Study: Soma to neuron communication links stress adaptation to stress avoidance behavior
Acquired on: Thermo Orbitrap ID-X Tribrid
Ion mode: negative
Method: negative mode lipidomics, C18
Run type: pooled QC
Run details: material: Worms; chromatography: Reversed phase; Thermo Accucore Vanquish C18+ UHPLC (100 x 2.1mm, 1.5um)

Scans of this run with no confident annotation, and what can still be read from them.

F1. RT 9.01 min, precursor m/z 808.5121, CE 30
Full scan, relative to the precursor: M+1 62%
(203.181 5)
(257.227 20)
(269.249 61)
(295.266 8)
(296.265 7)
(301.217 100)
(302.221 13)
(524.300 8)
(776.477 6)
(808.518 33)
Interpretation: Assigned ions: 301.217 C20H29O2-, 269.249 C17H33O2-. Likely the lipid PE 38:6 (C43H74NO8P, [M+HCOO]-).

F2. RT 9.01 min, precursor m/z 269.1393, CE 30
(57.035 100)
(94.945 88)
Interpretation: Best ion formula, uncertain: C14H21O5-. This scan alone may not settle the call. The spectrum may be mixed.

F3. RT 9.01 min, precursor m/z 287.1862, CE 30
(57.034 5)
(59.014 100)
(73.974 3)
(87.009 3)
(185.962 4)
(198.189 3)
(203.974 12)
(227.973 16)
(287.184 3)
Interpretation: Best ion formula, uncertain: C15H27O5-. Another ion of the same compound would help confirm this. The spectrum may be mixed.

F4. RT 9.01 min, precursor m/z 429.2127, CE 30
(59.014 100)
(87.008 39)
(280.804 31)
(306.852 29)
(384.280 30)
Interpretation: Best ion formula, uncertain: C21H33O9-. This scan alone may not settle the call. The spectrum may be mixed.

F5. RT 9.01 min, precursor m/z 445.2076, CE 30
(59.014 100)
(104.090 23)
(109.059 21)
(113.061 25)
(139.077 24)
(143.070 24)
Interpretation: The ion is C21H33O10-. This scan alone may not settle the call. The spectrum may be mixed.

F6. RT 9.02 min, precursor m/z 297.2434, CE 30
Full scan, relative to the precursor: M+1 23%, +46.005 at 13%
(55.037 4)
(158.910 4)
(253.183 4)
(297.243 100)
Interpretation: Best ion formula, uncertain: C18H33O3-. This scan alone may not settle the call.

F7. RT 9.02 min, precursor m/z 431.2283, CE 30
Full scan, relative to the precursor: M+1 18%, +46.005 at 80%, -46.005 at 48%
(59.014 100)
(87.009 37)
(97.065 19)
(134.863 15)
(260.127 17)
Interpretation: The ion is C21H35O9-. This scan alone may not settle the call.

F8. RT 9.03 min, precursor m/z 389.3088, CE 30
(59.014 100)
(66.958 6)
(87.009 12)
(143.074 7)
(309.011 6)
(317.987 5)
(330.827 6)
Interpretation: Tentative formulas, best first: C22H45O3S- (53% of fragment height). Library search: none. The spectrum may be mixed.

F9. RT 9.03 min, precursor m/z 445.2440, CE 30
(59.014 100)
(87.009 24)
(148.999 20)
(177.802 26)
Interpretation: Best ion formula, uncertain: C22H37O9-. This scan alone may not settle the call. The spectrum may be mixed.

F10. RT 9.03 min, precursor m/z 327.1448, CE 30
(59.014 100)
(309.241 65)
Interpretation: Best ion formula, uncertain: C16H23O7-. This scan alone may not settle the call. The spectrum may be mixed.

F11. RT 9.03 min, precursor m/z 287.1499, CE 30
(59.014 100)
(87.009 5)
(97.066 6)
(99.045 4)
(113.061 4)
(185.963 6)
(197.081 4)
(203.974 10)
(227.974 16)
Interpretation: Best ion formula, uncertain: C14H23O6-. The spectrum may be mixed.

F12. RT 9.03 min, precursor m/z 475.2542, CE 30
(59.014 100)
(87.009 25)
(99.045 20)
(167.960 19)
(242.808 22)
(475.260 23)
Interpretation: The ion is C23H39O10-. This scan alone may not settle the call. The spectrum may be mixed.

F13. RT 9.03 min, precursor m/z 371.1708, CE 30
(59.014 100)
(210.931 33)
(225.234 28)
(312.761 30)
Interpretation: Best ion formula, uncertain: C18H27O8-. The spectrum may be mixed.

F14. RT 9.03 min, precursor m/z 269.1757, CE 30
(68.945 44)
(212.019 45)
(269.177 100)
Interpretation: Best ion formula, uncertain: C15H25O4-. This scan alone may not settle the call. The spectrum may be mixed.

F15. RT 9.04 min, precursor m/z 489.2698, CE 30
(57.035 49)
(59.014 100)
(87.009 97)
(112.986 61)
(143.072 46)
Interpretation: Main product ions: 143.072 C7H11O3-, 87.009 C3H3O3-, 59.014 C2H3O2-, 57.035 C3H5O-. Best ion formula, uncertain: C24H41O10-. The spectrum may be mixed.

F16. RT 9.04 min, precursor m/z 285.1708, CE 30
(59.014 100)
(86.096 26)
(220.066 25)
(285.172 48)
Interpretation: The ion is C15H25O5-. This scan alone may not settle the call. The spectrum may be mixed.

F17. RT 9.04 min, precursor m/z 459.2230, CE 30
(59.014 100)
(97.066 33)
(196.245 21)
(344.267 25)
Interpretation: Fragment formulas: 97.066 C6H9O-, 59.014 C2H3O2-. Best ion formula, uncertain: C22H35O10-. The spectrum may be mixed.

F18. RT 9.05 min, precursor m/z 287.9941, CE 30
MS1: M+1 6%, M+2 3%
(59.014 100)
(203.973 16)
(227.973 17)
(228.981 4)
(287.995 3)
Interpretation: Mass differences fit C2H4O2 to 227.973. Tentative formulas, best first: C8H8N3O5P2- (91% of fragment height). The first would be C8H9N3O5P2 as [M-H]-. Assuming C8H8N3O5P2-: fragment formulas: 227.973 C6H4N3O3P2-, 203.973 C4H4N3O3P2-, 59.014 C2H3O2-. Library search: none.

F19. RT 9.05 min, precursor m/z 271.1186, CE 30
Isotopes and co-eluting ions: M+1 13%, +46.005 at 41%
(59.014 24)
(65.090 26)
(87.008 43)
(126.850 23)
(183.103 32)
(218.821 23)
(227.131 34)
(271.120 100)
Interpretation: The ion is C13H19O6-. This scan alone may not settle the call.

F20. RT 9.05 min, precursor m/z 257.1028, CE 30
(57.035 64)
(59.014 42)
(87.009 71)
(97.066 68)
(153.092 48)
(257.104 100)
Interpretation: Assigned ions: 97.066 C6H9O-, 87.009 C3H3O3-. Likely formula C12H18O6 ([M-H]-, ion C12H17O6-). The spectrum may be mixed.

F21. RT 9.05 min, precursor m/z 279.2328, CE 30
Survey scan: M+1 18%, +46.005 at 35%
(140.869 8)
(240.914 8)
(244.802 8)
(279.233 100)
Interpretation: The ion is C18H31O2-. This scan alone may not settle the call.

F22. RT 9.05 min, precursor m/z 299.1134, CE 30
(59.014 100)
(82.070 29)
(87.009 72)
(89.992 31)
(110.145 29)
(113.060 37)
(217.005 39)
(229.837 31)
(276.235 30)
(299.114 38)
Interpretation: Best ion formula, uncertain: C14H19O7-. This scan alone may not settle the call. The spectrum may be mixed.

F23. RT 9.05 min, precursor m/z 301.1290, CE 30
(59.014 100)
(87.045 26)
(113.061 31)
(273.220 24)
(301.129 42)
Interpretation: Main product ions: 113.061 C6H9O2-, 87.045 C4H7O2-, 59.014 C2H3O2-. Best ion formula, uncertain: C14H21O7-. The spectrum may be mixed.

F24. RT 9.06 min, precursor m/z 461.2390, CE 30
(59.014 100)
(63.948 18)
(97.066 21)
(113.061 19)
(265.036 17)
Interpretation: The ion is C22H37O10-. This scan alone may not settle the call. The spectrum may be mixed.

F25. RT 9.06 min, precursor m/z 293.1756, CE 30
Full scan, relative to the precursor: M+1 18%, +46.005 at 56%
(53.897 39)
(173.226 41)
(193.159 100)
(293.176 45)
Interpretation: Likely formula C17H26O4 ([M-H]-, ion C17H25O4-).

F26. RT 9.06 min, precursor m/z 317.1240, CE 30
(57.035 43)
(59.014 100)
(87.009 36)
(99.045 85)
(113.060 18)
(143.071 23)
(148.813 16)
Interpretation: Fragments: 143.071 C7H11O3-, 113.060 C6H9O2-, 99.045 C5H7O2-, 87.009 C3H3O3-, 59.014 C2H3O2-, 57.035 C3H5O-. Best ion formula, uncertain: C14H21O8-. The spectrum may be mixed.

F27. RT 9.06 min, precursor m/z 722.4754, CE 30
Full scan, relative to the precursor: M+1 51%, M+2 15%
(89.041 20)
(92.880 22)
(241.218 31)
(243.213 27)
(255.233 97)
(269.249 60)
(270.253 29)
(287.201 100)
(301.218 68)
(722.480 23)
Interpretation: Fragments: 301.218 C20H29O2-, 287.201 C19H27O2-, 255.233 C16H31O2-. Likely formula C40H70NO8P ([M-H]-, ion C40H69NO8P-).

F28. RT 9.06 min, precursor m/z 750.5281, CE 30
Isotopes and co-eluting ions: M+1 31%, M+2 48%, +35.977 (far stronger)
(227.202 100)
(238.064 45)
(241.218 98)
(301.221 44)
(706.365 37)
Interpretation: Main product ions: 241.218 C15H29O2-, 227.202 C14H27O2-. Likely the lipid PC 30:0 (C38H76NO8P, [M+HCOO]-).

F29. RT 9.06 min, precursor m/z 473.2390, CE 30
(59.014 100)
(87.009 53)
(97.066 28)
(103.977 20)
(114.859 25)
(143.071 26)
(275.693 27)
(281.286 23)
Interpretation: Best ion formula, uncertain: C23H37O10-. This scan alone may not settle the call. The spectrum may be mixed.

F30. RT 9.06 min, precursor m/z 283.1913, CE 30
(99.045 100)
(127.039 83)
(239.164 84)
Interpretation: Assigned ions: 239.164 C14H23O3-, 99.045 C5H7O2-. Best ion formula, uncertain: C16H27O4-. The spectrum may be mixed.

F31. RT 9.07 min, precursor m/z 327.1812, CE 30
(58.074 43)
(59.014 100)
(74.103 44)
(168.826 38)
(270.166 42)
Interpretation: Best ion formula, uncertain: C17H27O6-. This scan alone may not settle the call. The spectrum may be mixed.

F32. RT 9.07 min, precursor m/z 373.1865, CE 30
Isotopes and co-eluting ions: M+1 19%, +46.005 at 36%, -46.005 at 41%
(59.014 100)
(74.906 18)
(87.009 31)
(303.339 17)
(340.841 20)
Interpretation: Peaks explained: 87.009 C3H3O3-, 59.014 C2H3O2-. Best ion formula, uncertain: C18H29O8-.

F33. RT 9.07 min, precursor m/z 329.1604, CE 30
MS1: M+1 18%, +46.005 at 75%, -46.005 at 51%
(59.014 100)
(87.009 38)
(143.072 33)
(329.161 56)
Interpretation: Best ion formula, uncertain: C16H25O7-. This scan alone may not settle the call.

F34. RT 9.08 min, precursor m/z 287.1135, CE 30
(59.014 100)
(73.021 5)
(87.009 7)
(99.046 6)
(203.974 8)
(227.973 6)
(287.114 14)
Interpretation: Assigned ions: 99.046 C5H7O2-, 87.009 C3H3O3-, 59.014 C2H3O2-. Best ion formula, uncertain: C13H19O7-. The spectrum may be mixed.
